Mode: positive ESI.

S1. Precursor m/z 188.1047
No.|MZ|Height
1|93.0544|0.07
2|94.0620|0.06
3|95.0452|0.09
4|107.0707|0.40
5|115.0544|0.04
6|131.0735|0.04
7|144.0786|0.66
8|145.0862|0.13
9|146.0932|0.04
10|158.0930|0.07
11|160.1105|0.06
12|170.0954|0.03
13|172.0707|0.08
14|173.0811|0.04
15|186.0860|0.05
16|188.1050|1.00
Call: Losses from the precursor: CH2O to 158.0930. Fragments with one fitting formula: 170.0954 C12H12N+, 160.1105 C11H14N+, 144.0786 C10H10N+, 93.0544 C3H9O3+. Retention 87 s.

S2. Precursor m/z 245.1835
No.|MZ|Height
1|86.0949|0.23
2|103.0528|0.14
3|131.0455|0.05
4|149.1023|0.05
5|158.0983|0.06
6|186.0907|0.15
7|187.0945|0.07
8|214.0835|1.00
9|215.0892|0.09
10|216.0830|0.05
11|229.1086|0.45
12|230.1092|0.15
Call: Best ion formula, uncertain: C12H25N2O3+. A better scan would help confirm this. Some main peaks are unassigned, so the spectrum may be mixed. Retention 89 s.

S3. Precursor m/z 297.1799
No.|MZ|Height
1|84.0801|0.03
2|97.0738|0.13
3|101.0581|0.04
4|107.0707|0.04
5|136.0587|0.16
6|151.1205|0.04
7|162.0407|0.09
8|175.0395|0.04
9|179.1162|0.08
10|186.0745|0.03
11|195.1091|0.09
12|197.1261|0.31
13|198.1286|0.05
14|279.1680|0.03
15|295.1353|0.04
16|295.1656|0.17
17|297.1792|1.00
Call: Best ion formula, uncertain: C15H25N2O4+. Estimated probability 0.80. Retention 130 s.
Peak formulas, by exact mass: 84.0801 C5H10N+; 101.0581 C5H9O2+; 136.0587 C4H10NO4+; 151.1205 C9H15N2+; 162.0407 C8H6N2O2+•; 179.1162 C10H15N2O+; 186.0745 C8H12NO4+; 197.1261 C10H17N2O2+; 279.1680 C15H23N2O3+ loss of H2O; 297.1792 precursor

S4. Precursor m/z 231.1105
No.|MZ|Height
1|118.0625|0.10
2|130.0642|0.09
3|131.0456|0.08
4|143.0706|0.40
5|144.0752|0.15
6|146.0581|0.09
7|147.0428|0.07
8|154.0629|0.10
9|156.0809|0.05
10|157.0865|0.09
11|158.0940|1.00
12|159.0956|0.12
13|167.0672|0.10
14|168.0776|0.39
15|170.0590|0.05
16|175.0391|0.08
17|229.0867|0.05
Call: [M+H]+ of C13H14N2O2, probably Tetrahydroharman-3-carboxylic acid, CC1NC(C(=O)O)Cc2c1[nH]c1ccccc21. Estimated probability 0.72. Retention 135 s.
Structure candidates for C13H14N2O2 [M+H]+, most likely first: Tetrahydroharman-3-carboxylic acid, CC1NC(C(=O)O)Cc2c1[nH]c1ccccc21 (72%); CC1c2c([nH]c3ccccc23)CNC1C(=O)O (4%); not listed (24%)
Peak formulas, by exact mass: 130.0642 C9H8N+ indolylmethyl (quinolinium); 143.0706 C10H9N+•; 146.0581 C9H8NO+ loss of C4H7NO; 147.0428 C9H7O2+ loss of C4H8N2; 154.0629 C11H8N+ loss of C2H7NO2; 158.0940 C11H12N+ loss of C2H3NO2; 170.0590 C11H8NO+ loss of C2H7NO

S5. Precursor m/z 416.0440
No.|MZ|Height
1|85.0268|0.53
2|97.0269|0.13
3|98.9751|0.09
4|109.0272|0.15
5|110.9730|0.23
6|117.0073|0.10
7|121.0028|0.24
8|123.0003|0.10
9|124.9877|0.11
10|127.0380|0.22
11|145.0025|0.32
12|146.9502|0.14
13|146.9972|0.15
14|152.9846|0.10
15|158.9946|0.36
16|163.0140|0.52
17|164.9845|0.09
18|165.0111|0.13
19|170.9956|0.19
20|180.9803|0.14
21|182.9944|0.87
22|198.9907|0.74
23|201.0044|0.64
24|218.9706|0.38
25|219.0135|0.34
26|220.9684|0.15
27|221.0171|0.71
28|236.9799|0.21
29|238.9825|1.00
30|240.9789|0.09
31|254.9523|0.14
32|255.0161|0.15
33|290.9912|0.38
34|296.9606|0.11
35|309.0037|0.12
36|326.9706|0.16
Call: Best ion formula, uncertain: C12H23Cl3NO8+. What was isolated is the M+2 isotope of that ion. Retention 145 s.

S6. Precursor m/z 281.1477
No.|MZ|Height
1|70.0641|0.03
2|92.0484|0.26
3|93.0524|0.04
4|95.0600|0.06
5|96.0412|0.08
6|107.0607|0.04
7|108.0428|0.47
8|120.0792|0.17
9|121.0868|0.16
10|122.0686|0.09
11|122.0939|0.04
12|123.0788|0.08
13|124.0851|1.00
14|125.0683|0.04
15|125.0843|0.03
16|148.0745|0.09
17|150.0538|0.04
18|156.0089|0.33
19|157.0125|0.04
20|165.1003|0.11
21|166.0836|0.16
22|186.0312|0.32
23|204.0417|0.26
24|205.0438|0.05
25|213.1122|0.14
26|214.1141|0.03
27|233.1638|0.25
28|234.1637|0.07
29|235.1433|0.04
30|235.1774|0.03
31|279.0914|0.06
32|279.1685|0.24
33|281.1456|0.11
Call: Fragments with one fitting formula: 124.0851 C6H10N3+, 120.0792 C8H10N+, 95.0600 C5H7N2+, 92.0484 C6H6N+. Possible markers: 120.0792 (phenylalanine immonium). Retention 150 s.

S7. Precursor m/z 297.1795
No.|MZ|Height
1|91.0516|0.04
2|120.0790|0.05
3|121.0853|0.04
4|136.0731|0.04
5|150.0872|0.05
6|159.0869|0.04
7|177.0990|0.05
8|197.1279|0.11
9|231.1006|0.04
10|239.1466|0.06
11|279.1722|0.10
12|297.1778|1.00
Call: Best ion formula, uncertain: C15H25N2O4+. A better scan would help confirm this. Retention 162 s.

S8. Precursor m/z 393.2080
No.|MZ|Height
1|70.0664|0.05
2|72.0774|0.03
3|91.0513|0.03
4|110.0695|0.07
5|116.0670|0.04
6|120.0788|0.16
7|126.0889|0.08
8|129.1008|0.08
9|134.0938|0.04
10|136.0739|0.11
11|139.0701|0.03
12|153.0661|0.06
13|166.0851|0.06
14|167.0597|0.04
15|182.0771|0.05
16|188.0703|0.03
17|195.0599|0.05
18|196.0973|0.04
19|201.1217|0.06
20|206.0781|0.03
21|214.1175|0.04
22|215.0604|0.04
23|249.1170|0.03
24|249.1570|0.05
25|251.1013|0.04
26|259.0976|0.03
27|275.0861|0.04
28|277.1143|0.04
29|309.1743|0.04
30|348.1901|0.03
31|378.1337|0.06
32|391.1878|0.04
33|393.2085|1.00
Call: Fragments with one fitting formula: 120.0788 C8H10N+, 110.0695 C5H8N3+. Possible markers: 120.0788 (phenylalanine immonium), 110.0695 (histidine immonium). Retention 168 s.

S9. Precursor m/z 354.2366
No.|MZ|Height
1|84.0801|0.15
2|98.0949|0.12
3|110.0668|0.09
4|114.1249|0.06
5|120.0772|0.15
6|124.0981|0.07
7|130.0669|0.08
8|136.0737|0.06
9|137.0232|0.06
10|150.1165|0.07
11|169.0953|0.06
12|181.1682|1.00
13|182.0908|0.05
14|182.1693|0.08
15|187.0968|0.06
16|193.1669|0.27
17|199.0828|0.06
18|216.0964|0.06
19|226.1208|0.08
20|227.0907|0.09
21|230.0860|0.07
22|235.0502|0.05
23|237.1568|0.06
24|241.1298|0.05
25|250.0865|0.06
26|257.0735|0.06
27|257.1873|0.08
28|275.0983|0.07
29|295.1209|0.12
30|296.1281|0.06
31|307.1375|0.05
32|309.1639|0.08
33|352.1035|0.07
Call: Ranked ion formulas (unconfirmed): C18H32N3O4+ (59% of fragment height). Fragments with one fitting formula: 98.0949 C6H12N+, 84.0801 C5H10N+. Retention 170 s.

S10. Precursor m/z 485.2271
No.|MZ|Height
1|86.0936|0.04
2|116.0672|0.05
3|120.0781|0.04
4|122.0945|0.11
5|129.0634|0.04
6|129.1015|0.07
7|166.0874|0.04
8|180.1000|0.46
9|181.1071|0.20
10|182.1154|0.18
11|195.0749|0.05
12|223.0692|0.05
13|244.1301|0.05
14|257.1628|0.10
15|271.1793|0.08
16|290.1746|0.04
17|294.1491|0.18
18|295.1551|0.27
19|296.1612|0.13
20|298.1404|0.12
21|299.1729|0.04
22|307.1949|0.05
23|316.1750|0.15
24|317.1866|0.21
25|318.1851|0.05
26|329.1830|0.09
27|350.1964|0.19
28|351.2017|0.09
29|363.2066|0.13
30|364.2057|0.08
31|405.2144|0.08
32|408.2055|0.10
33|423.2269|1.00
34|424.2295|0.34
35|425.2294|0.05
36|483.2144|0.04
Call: Fragments with one fitting formula: 129.1015 C6H13N2O+, 122.0945 C8H12N+. Retention 174 s.

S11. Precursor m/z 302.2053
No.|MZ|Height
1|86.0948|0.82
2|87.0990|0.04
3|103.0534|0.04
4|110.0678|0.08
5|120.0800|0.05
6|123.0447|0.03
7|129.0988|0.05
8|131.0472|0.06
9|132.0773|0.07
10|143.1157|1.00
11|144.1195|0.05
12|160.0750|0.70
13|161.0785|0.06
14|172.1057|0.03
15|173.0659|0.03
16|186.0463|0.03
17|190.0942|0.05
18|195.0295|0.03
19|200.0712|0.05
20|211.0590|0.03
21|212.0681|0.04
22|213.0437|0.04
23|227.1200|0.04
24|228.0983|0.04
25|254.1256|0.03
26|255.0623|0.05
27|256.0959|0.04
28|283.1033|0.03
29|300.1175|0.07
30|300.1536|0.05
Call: C14H28N3O4+; most likely C14H27N3O4 as [M+H]+. No structure assigned. A better scan would help confirm this. Estimated probability 0.72. Retention 174 s.
Structure candidates for C14H27N3O4 [M+H]+, most likely first: Gly-Ile-Ile, CCC(C)C(NC(=O)C(NC(=O)CN)C(C)CC)C(=O)O (25%); Gly-Leu-Ile, CCC(C)C(NC(=O)C(CC(C)C)NC(=O)CN)C(=O)O (7%); Gly-Ile-Leu, CCC(C)C(NC(=O)CN)C(=O)NC(CC(C)C)C(=O)O (4%); Ile-Gly-Ile, CCC(C)C(N)C(=O)NCC(=O)NC(C(=O)O)C(C)CC (4%); CC(C)CC(N)C(=O)NCC(=O)NC(CC(C)C)C(=O)O (3%); not listed (57%)
Peak formulas, by exact mass: 86.0948 C5H12N+; 120.0800 C8H10N+; 131.0472 C9H7O+; 143.1157 C7H15N2O+; 160.0750 C10H10NO+

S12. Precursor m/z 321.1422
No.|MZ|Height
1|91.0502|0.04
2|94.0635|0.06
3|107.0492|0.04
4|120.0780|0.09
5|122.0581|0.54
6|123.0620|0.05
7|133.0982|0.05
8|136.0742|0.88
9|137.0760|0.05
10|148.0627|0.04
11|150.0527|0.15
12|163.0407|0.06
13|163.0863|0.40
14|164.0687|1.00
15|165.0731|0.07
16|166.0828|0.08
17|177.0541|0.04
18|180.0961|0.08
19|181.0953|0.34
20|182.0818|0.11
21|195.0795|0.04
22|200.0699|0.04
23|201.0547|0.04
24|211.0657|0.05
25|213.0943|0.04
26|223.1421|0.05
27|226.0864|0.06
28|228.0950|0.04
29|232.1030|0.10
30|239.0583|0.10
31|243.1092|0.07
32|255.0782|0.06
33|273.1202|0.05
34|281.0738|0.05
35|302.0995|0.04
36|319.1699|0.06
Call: Best ion formula, uncertain: C16H21N2O5+. This spectrum alone may not be enough to confirm it. Estimated probability 0.55. Retention 177 s.
Peak formulas, by exact mass: 91.0502 C2H7N2O2+; 94.0635 C6H8N+; 122.0581 C7H8NO+; 136.0742 C8H10NO+; 150.0527 C8H8NO2+; 164.0687 C9H10NO2+; 181.0953 C9H13N2O2+; 182.0818 C12H10N2+•; 195.0795 C14H11O+; 223.1421 C12H19N2O2+ loss of C4H2O3; 243.1092 C14H15N2O2+ loss of C2H6O3; 273.1202 C15H17N2O3+ loss of CH4O2

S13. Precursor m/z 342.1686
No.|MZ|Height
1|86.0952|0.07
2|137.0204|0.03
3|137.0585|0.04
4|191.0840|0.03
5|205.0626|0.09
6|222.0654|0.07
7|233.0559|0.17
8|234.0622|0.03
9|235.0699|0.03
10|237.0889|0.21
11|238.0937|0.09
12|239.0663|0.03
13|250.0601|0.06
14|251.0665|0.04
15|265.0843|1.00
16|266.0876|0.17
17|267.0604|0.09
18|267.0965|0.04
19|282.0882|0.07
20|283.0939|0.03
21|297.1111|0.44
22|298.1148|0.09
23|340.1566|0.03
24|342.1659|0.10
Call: C20H24NO4+; most likely C20H24NO4 as [M]+. No structure assigned. A better scan would help confirm this. Estimated probability 0.79. Retention 181 s.
Peak formulas, by exact mass: 86.0952 C5H12N+; 237.0889 C16H13O2+; 265.0843 C17H13O3+ loss of C3H11NO; 342.1659 precursor

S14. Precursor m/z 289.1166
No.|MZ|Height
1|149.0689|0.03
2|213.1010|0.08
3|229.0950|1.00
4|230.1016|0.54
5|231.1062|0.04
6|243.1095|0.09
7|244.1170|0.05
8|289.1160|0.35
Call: C15H17N2O4+; most likely C15H16N2O4 as [M+H]+. No structure assigned. Estimated probability 0.79. Retention 183 s.
Peak formulas, by exact mass: 213.1010 C13H13N2O+ loss of C2H4O3; 229.0950 C13H13N2O2+ loss of C2H4O2; 230.1016 C13H14N2O2+•; 243.1095 C14H15N2O2+ loss of CH2O2; 289.1160 precursor

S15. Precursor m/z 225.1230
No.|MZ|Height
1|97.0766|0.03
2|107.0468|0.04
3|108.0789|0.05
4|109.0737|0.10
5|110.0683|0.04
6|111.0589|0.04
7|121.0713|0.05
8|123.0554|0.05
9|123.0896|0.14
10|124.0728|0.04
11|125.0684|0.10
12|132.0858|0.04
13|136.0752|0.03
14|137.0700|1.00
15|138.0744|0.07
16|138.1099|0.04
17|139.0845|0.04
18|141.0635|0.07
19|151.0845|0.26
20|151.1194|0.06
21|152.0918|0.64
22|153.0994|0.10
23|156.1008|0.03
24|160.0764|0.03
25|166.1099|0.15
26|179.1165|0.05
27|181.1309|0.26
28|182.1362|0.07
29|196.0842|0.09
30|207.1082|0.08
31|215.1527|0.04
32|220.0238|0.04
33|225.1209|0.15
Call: Best ion formula, uncertain: C11H17N2O3+. This spectrum alone may not be enough to confirm it. Estimated probability 0.83. Retention 189 s.
Peak formulas, by exact mass: 108.0789 C7H10N+; 123.0896 C7H11N2+; 137.0700 C7H9N2O+ loss of C4H8O2; 139.0845 C7H11N2O+ loss of C4H6O2; 141.0635 C6H9N2O2+ loss of C5H8O; 151.0845 C8H11N2O+ loss of C3H6O2; 179.1165 C10H15N2O+ loss of CH2O2; 181.1309 C10H17N2O+ loss of CO2; 225.1209 precursor

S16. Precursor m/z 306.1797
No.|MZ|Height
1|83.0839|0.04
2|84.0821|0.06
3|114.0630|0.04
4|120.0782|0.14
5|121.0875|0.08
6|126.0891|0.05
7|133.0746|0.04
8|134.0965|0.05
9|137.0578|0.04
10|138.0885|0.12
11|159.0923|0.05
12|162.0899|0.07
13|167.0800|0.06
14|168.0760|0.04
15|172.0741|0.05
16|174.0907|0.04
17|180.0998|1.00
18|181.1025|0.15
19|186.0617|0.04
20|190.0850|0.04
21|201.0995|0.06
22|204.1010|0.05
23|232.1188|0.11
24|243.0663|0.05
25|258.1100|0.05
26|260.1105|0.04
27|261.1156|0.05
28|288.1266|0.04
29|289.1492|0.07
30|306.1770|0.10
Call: C16H24N3O3+; most likely C16H23N3O3 as [M+H]+. No structure assigned. Estimated probability 0.80. Retention 190 s.
Peak formulas, by exact mass: 83.0839 C6H11+; 126.0891 C7H12NO+; 133.0746 C8H9N2+; 162.0899 C10H12NO+; 167.0800 C8H11N2O2+; 172.0741 C11H10NO+; 180.0998 C10H14NO2+; 201.0995 C12H13N2O+; 204.1010 C12H14NO2+; 232.1188 C13H16N2O2+•; 306.1770 precursor

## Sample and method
Organism: Homo sapiens
MS platform: maXis
Study design: Fecal samples from people with HIV who use opioids and methamphetamine were profiled by untargeted metabolomics. Each sample was run with and without a buffer, alongside blanks and standard mixes. The design mainly compares the two preparations.
Preparation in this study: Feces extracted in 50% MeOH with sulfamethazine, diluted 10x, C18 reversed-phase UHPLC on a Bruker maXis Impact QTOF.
Sample metadata: treatment: no buffer; clinical group: HIV infection with opioid and methamphetamine addiction; method: C18 RP-UHPLC, Bruker maXis Impact; extract: 50% methanol; material: feces
Title: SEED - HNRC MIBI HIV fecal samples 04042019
